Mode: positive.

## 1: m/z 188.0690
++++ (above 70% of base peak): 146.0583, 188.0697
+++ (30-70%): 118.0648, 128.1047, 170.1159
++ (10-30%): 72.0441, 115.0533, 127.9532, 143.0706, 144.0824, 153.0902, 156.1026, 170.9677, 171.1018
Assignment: Precursor loses C2H2O to 146.0583. Fragments with one fitting formula: 143.0706 C7H11O3+, 118.0648 C8H8N+, 115.0533 C9H7+, 72.0441 C3H6NO+. Observed at 11.9 min.

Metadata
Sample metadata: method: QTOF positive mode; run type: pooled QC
Dataset: Metabolomics Workbench ST000683 - GNPS - Untargeted Lipidomics for hepatic lipid profile wild type versus knockout
Accession: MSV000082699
